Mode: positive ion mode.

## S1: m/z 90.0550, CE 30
44.050;100 = C2H6N+
70.065;2
77.999;4
90.055;53 = C3H8NO2+ precursor
-> Likely formula C3H7NO2 ([M+H]+, ion C3H8NO2+). The spectrum may be mixed. Retention 374 s.
Chance of each structure for C3H7NO2 [M+H]+: Alanine, CC(N)C(=O)O 27%; Sarcosine, CNCC(=O)O 3%; not listed 70%

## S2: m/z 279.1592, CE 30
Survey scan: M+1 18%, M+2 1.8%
57.070;6 = C4H9+
81.070;2
149.023;100 = C8H5O3+
150.027;86
-> [M+H]+ of C16H22O4; a weak lead is Dibutyl phthalate, CCCCOC(=O)c1ccccc1C(=O)OCCCC or something close to it. Class: Benzene and substituted derivatives. Retention 361 s.
Chance of each structure for C16H22O4 [M+H]+: Dibutyl phthalate, CCCCOC(=O)c1ccccc1C(=O)OCCCC 65%; Diisobutyl phthalate, CC(C)COC(=O)c1ccccc1C(=O)OCC(C)C 8%; not listed 27%

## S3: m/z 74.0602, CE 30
46.065;12 = C2H8N+
56.050;4 = C3H6N+
57.034;2 = C3H5O+
74.060;100 = C3H8NO+ precursor
-> Tentatively Dimethylformamide, CN(C)C=O (C3H7NO, [M+H]+). Class: Carboxylic acids and derivatives. The spectrum may be mixed. Retention 363 s.
Chance of each structure for C3H7NO [M+H]+: Dimethylformamide, CN(C)C=O 69%; N-Methylacetamide, CNC(C)=O 3%; not listed 28%

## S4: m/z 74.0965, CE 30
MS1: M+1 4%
46.065;4 = C2H8N+
56.050;1
74.096;100 = C4H12N+ precursor
-> The ion is C4H12N+. Class: Organonitrogen compounds. Retention 366 s.

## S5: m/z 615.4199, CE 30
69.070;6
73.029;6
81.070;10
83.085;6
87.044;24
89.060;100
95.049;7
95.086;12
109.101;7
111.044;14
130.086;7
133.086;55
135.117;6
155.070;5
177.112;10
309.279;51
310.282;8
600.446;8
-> By mass alone: 155.070 C8H11O3+, 135.117 C10H15+, 133.086 C6H13O3+, 111.044 C6H7O2+, 109.101 C8H13+, 95.086 C7H11+, 95.049 C6H7O+, 89.060 C4H9O2+, 87.044 C4H7O2+, 83.085 C6H11+, 81.070 C6H9+, 73.029 C3H5O2+, 69.070 C5H9+. The spectrum may be mixed. Retention 364 s.

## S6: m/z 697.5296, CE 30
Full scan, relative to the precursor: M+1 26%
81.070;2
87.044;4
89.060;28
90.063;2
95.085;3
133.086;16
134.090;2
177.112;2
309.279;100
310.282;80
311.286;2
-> [M+NH4]+ of C36H70O11; a weak lead is CCCCCCCCC=CCCCCCCCC(=O)OCCOCCOCCOCCOCCOCCOCCOCCOCCO or something close to it. Class: Fatty Acyls. What was isolated is the M+1 isotope of that ion. Retention 368 s.

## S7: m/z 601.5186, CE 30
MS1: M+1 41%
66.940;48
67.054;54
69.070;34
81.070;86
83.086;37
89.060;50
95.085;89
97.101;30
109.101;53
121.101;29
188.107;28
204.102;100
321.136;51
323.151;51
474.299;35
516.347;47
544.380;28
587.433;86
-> Ion formula probably C39H69O4+. This scan alone may not settle the call. Some main peaks are unassigned, so the spectrum may be mixed. Retention 373 s.

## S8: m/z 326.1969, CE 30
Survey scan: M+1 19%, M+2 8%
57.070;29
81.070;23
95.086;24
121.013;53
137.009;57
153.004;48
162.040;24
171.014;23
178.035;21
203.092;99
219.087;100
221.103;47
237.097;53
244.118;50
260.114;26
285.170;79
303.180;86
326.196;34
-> By mass alone: 95.086 C7H11+, 81.070 C6H9+, 57.070 C4H9+. Retention 366 s.

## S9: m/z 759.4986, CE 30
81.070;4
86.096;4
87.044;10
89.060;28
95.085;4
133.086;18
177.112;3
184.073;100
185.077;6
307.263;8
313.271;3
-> By mass alone: 133.086 C6H13O3+, 89.060 C4H9O2+, 87.044 C4H7O2+. The spectrum may be mixed. Retention 371 s.

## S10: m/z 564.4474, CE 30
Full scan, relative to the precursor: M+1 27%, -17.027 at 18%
89.060;9
133.086;5
264.269;12 = C18H34N+
282.279;4
309.279;100 = C20H37O2+
310.279;4
-> [M+NH4]+ of C30H58O8; a weak lead is CCCCCCCCC=CCCCCCCCC(=O)OCCOCCOCCOCCOCCOCCO or something close to it. Class: Fatty Acyls. Retention 363 s.
Chance of each structure for C30H58O8 [M+NH4]+: CCCCCCCCC=CCCCCCCCC(=O)OCCOCCOCCOCCOCCOCCO 70%; not listed 30%

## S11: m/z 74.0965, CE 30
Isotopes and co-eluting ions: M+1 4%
46.065;4 = C2H8N+
56.049;1
74.096;100 = C4H12N+ precursor
-> The ion is C4H12N+. Class: Organonitrogen compounds. Retention 370 s.

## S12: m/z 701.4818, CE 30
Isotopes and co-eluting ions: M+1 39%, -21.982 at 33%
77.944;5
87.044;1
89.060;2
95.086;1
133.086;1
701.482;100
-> The ion is C36H70NaO11+. Another ion of the same compound would help confirm this. Retention 368 s.

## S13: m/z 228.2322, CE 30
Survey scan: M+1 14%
57.070;2 = C4H9+
71.085;1 = C5H11+
74.060;1 = C3H8NO+
81.070;1 = C6H9+
83.085;1 = C6H11+
88.076;6 = C4H10NO+
95.086;3 = C7H11+
97.101;1 = C7H13+
100.112;4 = C6H14N+
101.108;1
101.115;3
102.091;3 = C5H12NO+
109.101;2 = C8H13+
130.123;1 = C7H16NO+
175.149;1
210.168;2
228.232;100 = C14H30NO+ precursor
-> [M+H]+ of C14H29NO; probably Tetradecanamide, CCCCCCCCCCCCCC(N)=O or a near isomer. Class: Fatty Acyls. Retention 368 s.
Chance of each structure for C14H29NO [M+H]+: Tetradecanamide, CCCCCCCCCCCCCC(N)=O 77%; not listed 23%

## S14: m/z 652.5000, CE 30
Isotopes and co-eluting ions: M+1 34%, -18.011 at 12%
89.060;14
133.086;8
309.279;100 = C20H37O2+
310.282;4
495.268;3
581.444;2
-> [M+NH4]+ of C34H66O10; a weak lead is CCCCCCCCC=CCCCCCCCC(=O)OCCOCCOCCOCCOCCOCCOCCOCCO or something close to it. Class: Fatty Acyls. Retention 369 s.
Chance of each structure for C34H66O10 [M+NH4]+: CCCCCCCCC=CCCCCCCCC(=O)OCCOCCOCCOCCOCCOCCOCCOCCO 58%; not listed 42%

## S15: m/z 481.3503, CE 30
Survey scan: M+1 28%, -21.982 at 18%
57.070;1 = C4H9+
71.085;1 = C5H11+
81.070;1 = C6H9+
89.060;1
123.117;1 = C9H15+
218.154;1
283.262;1 = C18H35O2+
340.321;1
481.350;100 = C26H50NaO6+ precursor
-> Likely formula C26H50O6 ([M+Na]+, ion C26H50NaO6+). Another ion of the same compound would help confirm this. Retention 365 s.

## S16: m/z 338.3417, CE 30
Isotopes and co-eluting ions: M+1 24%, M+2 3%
57.070;59 = C4H9+
69.070;71 = C5H9+
71.086;45 = C5H11+
81.070;59 = C6H9+
83.086;97 = C6H11+
95.086;63 = C7H11+
97.101;100 = C7H13+
100.076;31 = C5H10NO+
109.101;44 = C8H13+
111.117;54 = C8H15+
114.091;40 = C6H12NO+
121.101;37 = C9H13+
123.117;31 = C9H15+
135.117;47 = C10H15+
149.132;37 = C11H17+
303.305;53 = C22H39+
321.315;46 = C22H41O+
338.342;90 = C22H44NO+ precursor
-> Likely formula C22H43NO ([M+H]+, ion C22H44NO+). Class: Fatty Acyls. Retention 374 s.

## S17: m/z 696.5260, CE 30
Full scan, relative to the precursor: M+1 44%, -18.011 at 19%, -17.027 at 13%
87.044;2
89.060;19 = C4H9O2+
95.085;3
133.086;11 = C6H13O3+
309.279;100 = C20H37O2+
310.282;4
-> [M+NH4]+ of C36H70O11; a weak lead is CCCCCCCCC=CCCCCCCCC(=O)OCCOCCOCCOCCOCCOCCOCCOCCOCCO or something close to it. Class: Fatty Acyls. Retention 366 s.
Chance of each structure for C36H70O11 [M+NH4]+: CCCCCCCCC=CCCCCCCCC(=O)OCCOCCOCCOCCOCCOCCOCCOCCOCCO 65%; not listed 35%

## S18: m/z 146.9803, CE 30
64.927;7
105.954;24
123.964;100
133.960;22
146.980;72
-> Likely inorganic or metal-containing ion. Retention 368 s.

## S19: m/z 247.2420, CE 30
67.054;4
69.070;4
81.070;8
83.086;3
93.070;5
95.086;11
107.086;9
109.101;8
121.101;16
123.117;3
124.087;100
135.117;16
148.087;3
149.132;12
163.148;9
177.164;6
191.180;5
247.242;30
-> The ion is C18H31+. Some main peaks are unassigned, so the spectrum may be mixed. The spectrum may be mixed. Retention 370 s.

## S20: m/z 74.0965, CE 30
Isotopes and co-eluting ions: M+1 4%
46.065;4 = C2H8N+
56.049;1
74.096;100 = C4H12N+ precursor
-> The ion is C4H12N+. Class: Organonitrogen compounds. Retention 374 s.

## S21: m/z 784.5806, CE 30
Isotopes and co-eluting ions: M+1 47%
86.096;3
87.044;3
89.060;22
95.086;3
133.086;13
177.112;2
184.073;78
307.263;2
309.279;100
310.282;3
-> By mass alone: 133.086 C6H13O3+, 89.060 C4H9O2+. Retention 361 s.

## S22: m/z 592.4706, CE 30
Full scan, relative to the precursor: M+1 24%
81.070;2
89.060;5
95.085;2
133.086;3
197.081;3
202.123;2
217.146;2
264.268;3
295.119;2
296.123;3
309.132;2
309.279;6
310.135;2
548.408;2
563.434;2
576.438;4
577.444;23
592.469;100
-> Ion formula probably C32H67NO6P+. This spectrum alone may not be enough to confirm it. Retention 365 s.

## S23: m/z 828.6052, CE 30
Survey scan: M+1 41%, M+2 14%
87.044;3
89.060;19 = C4H9O2+
133.086;13 = C6H13O3+
309.279;100 = C20H37O2+
310.282;4
-> [M+NH4]+ of C42H82O14; a weak lead is CCCCCCCCC=CCCCCCCCC(=O)OCCOCCOCCOCCOCCOCCOCCOCCOCCOCCOCCOCCO or something close to it. Retention 361 s.
Chance of each structure for C42H82O14 [M+NH4]+: CCCCCCCCC=CCCCCCCCC(=O)OCCOCCOCCOCCOCCOCCOCCOCCOCCOCCOCCOCCO 68%; not listed 32%

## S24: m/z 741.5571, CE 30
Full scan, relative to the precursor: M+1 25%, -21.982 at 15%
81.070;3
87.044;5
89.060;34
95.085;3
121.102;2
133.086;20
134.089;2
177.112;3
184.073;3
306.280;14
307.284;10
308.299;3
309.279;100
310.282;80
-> Likely formula C38H74O12 ([M+NH4]+, ion C38H78NO12+). What was isolated is the M+1 isotope of that ion. Retention 364 s.

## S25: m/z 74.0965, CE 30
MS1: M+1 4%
46.065;5 = C2H8N+
56.050;1
57.070;1 = C4H9+
74.096;100 = C4H12N+ precursor
-> The ion is C4H12N+. Class: Organonitrogen compounds. Retention 361 s.

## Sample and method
Organism or sample type: Lacticaseibacillus casei
MS platform: Thermo Orbitrap Exploris 120
Material: bacterial cells
Dose: 1.5 mM
Treatment: hydrogen peroxide oxidative stress
Time: 2 hours
Genotype: wild type
Medium: MRS
Method: positive ion mode, reversed phase
Data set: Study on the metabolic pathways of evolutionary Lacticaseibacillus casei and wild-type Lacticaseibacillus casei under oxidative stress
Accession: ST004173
